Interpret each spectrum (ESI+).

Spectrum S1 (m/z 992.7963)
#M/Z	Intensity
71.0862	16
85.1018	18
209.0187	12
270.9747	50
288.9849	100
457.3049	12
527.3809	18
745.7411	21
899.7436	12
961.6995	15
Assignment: Small ions: 85.1018 C6H13+, 71.0862 C5H11+. It comes off at 27.7 min.

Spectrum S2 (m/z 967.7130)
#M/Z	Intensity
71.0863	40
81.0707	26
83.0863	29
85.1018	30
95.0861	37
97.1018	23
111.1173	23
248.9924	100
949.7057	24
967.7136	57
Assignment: Losses from the precursor: H2O to 949.7057. Small ions: 111.1173 C8H15+, 97.1018 C7H13+, 95.0861 C7H11+, 85.1018 C6H13+, 83.0863 C6H11+, 81.0707 C6H9+, 71.0863 C5H11+. It comes off at 27.7 min.

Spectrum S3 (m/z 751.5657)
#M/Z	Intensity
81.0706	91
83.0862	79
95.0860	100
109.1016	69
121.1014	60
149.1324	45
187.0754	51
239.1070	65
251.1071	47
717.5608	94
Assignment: Best ion formula, uncertain: C51H75O4+. This ion alone may not settle the call. (p = 0.64). It comes off at 27.7 min.
Annotated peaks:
81.0706 C6H9+
83.0862 C6H11+
95.0860 C7H11+
109.1016 C8H13+
121.1014 C9H13+
149.1324 C11H17+
187.0754 C12H11O2+
239.1070 C16H15O2+
251.1071 C17H15O2+

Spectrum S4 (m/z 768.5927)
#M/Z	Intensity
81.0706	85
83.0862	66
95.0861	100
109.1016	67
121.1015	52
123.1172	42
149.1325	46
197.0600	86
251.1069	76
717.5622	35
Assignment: C51H78NO4+; most likely C51H74O4 as [M+NH4]+. No structure assigned. (p = 0.76). It comes off at 27.7 min.
Annotated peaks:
81.0706 C6H9+
83.0862 C6H11+
95.0861 C7H11+
109.1016 C8H13+
121.1015 C9H13+
123.1172 C9H15+
149.1325 C11H17+
197.0600 C13H9O2+
251.1069 C17H15O2+

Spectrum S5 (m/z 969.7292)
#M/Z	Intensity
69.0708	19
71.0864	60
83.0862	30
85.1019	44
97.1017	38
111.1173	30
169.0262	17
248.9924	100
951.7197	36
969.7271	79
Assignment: Small ions: 111.1173 C8H15+, 97.1017 C7H13+, 85.1019 C6H13+, 83.0862 C6H11+. It comes off at 27.7 min.

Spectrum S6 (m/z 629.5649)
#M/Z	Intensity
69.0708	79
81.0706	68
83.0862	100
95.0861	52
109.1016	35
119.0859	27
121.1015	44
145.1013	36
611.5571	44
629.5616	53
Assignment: Losses from the precursor: H2O to 611.5571. Small ions: 121.1015 C9H13+, 119.0859 C9H11+, 109.1016 C8H13+, 95.0861 C7H11+, 83.0862 C6H11+, 81.0706 C6H9+. It comes off at 27.8 min.

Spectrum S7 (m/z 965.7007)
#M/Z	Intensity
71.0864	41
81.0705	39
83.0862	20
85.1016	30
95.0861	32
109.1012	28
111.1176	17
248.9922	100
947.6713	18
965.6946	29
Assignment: Small ions: 111.1176 C8H15+, 109.1012 C8H13+, 95.0861 C7H11+, 85.1016 C6H13+, 83.0862 C6H11+, 81.0705 C6H9+. It comes off at 27.8 min.

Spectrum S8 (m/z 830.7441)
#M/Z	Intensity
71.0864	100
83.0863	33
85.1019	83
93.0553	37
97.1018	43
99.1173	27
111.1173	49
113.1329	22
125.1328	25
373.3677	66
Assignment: Small ions: 125.1328 C9H17+, 113.1329 C8H17+, 111.1173 C8H15+, 99.1173 C7H15+, 97.1018 C7H13+, 93.0553 C3H9O3+, 85.1019 C6H13+, 83.0863 C6H11+, 71.0864 C5H11+. It comes off at 27.8 min.

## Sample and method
Source: Halapricum desulfurican
Acquired on: Q Exactive
Material: archaeal cells, intact polar lipids
Strain: HSR12-1
Study: Lipidome of archaea From Hypersaline Lakes1
Repository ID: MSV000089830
